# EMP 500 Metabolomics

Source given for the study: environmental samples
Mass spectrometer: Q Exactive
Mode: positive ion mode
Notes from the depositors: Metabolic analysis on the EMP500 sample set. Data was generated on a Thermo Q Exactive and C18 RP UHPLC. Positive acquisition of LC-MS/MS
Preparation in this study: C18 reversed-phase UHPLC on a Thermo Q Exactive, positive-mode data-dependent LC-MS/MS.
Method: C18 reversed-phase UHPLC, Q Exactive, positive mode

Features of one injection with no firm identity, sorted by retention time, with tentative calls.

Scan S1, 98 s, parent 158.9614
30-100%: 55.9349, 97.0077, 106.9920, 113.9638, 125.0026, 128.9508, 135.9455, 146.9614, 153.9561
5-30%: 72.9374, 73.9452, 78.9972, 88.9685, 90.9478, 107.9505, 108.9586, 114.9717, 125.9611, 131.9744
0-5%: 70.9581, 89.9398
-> Reads as inorganic or metal-containing ion. Confidence 0.80.

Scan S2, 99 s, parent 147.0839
30-100%: 124.0150, 147.0837 [C7H15OS+ (precursor)]
5-30%: 55.0548 [C4H7+ (C3H8OS lost)], 62.9903 [CH3OS+ (C6H12 lost)], 69.0339 [C4H5O+ (C3H10S lost)], 71.0495 [C4H7O+ (C3H8S lost)], 77.0058 [C2H5OS+ (C5H10 lost)], 83.0493 [C5H7O+ (C2H8S lost)], 85.0286, 88.9528, 95.0856 [C7H11+ (H4OS lost)], 97.0078, 97.1013 [C7H13+ (H2OS lost)], 103.0389, 111.0441, 123.9645
0-5%: 84.9597, 85.1014 [C6H13+ (CH2OS lost)], 87.0263 [C4H7S+ (C3H8O lost)], 87.0440, 115.0389, 142.0255
-> Likely formula C7H14OS ([M+H]+, ion C7H15OS+). Confidence 0.80.

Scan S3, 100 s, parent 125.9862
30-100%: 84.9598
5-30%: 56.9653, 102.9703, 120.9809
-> Probably not a sample metabolite as such: calcium adduct ion, CaC3H4NO2+. Confidence 0.65.

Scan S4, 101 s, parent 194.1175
30-100%: 135.0441 [C8H7O2+ (C3H9N lost)], 194.1178 [C11H16NO2+ (precursor)]
5-30%: 58.0656 [C3H8N+ (C8H8O2 lost)], 59.0496 [C3H7O+ (C8H9NO lost)]
0-5%: 89.0598, 107.0491 [C7H7O+ (C4H9NO lost)]
-> Likely formula C11H16NO2 ([M]+, ion C11H16NO2+). Confidence 0.85.
Chance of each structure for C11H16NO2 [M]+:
  0.57 (4-carboxyphenyl)methyl-trimethylazanium, C[N+](C)(C)Cc1ccc(C(=O)O)cc1
  0.06 (3-carboxyphenyl)methyl-trimethylazanium, C[N+](C)(C)Cc1cccc(C(=O)O)c1
  0.37 not listed

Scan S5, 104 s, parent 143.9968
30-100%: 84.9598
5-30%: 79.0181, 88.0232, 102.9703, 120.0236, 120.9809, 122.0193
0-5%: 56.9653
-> Reads as inorganic or metal-containing ion. This scan alone may not settle the call. Confidence 0.78.

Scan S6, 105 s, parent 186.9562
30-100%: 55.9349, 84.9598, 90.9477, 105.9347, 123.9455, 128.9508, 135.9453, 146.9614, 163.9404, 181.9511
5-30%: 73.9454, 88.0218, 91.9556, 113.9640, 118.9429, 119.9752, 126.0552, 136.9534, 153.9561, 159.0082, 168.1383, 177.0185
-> Reads as inorganic or metal-containing ion. Confidence 0.80.

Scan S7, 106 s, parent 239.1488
30-100%: 89.0598 [C4H9O2+ (C6H14O4 lost)], 133.0860 [C6H13O3+ (C4H10O3 lost)]
5-30%: 73.0286 [C3H5O2+ (C7H18O4 lost)], 84.9597, 195.1231 [C8H19O5+ (C2H4O lost)]
0-5%: 59.0496 [C3H7O+ (C7H16O5 lost)], 73.0648 [C4H9O+ (C6H14O5 lost)], 87.0441 [C4H7O2+ (C6H16O4 lost)], 177.1119 [C8H17O4+ (C2H6O2 lost)], 181.0825, 239.1470 [C10H23O6+ (precursor)]
-> Likely pentaethylene glycol, OCCOCCOCCOCCOCCO (C10H22O6, [M+H]+). Class: Organooxygen compounds. Confidence 0.86.
Chance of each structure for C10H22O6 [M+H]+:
  0.86 pentaethylene glycol, OCCOCCOCCOCCOCCO
  0.14 not listed

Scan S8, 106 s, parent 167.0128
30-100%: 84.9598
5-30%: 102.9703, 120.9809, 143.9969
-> Probably not a sample metabolite as such: calcium adduct ion, CaC5H7N2O2+. Confidence 0.89.

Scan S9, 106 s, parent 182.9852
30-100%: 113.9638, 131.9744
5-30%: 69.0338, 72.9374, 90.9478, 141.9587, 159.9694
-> Reads as inorganic or metal-containing ion. Confidence 0.80.

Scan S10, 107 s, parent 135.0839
30-100%: 57.0704 [C4H9+ (C2H6OS lost)], 79.0215 [C2H7OS+ (C4H8 lost)], 135.0837 [C6H15OS+ (precursor)]
5-30%: 50.9905 [H3OS+ (C6H12 lost)], 65.0060 [CH5OS+ (C5H10 lost)], 71.0858 [C5H11+ (CH4OS lost)], 73.0651 [C4H9O+ (C2H6S lost)], 84.9596, 107.0856
-> Likely formula C6H14OS ([M+H]+, ion C6H15OS+). Confidence 0.84.

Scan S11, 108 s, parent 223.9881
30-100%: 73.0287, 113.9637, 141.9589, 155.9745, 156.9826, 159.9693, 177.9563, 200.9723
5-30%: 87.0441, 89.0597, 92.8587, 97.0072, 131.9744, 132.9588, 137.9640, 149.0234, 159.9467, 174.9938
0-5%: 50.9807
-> Reads as inorganic or metal-containing ion. Confidence 0.80.

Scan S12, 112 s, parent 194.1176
30-100%: 135.0441 [C8H7O2+ (C3H9N lost)], 194.1177 [C11H16NO2+ (precursor)]
5-30%: 58.0656 [C3H8N+ (C8H8O2 lost)]
0-5%: 89.0598, 107.0492 [C7H7O+ (C4H9NO lost)]
-> Likely formula C11H16NO2 ([M]+, ion C11H16NO2+). Confidence 0.88.
Chance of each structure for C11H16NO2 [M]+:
  0.57 (4-carboxyphenyl)methyl-trimethylazanium, C[N+](C)(C)Cc1ccc(C(=O)O)cc1
  0.06 (3-carboxyphenyl)methyl-trimethylazanium, C[N+](C)(C)Cc1cccc(C(=O)O)c1
  0.37 not listed

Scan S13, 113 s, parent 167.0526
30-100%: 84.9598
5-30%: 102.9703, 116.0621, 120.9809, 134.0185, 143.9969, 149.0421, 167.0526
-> Ion formula C9H11OS+; adduct and structure open. This scan alone may not settle the call. Much of the strong signal is not assigned to this ion.

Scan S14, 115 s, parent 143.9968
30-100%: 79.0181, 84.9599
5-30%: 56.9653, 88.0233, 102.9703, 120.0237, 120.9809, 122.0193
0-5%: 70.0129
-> Reads as inorganic or metal-containing ion. This scan alone may not settle the call. Confidence 0.78.

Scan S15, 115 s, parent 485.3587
30-100%: 102.0915 [C5H12NO+], 485.3591 [C26H49N2O6+ (precursor)]
5-30%: 123.1171 [C9H15+], 128.1070 [C7H14NO+], 184.1696 [C11H22NO+], 302.1957 [C15H28NO5+ (C11H21NO lost)]
0-5%: 84.0809 [C5H10N+ tetrahydropyridinium (piperidine type)]
-> Likely CC1(C)CC(OC(=O)CCC(=O)OC2CC(C)(C)N(CCO)C(C)(C)C2)CC(C)(C)N1CCO (C26H48N2O6, [M+H]+). Class: Piperidines. Confidence 0.72.
Chance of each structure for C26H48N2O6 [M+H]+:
  0.72 CC1(C)CC(OC(=O)CCC(=O)OC2CC(C)(C)N(CCO)C(C)(C)C2)CC(C)(C)N1CCO
  0.04 CCON1C(C)(C)CC(OC(=O)CCC(=O)OC2CC(C)(C)N(OCC)C(C)(C)C2)CC1(C)C
  0.24 not listed
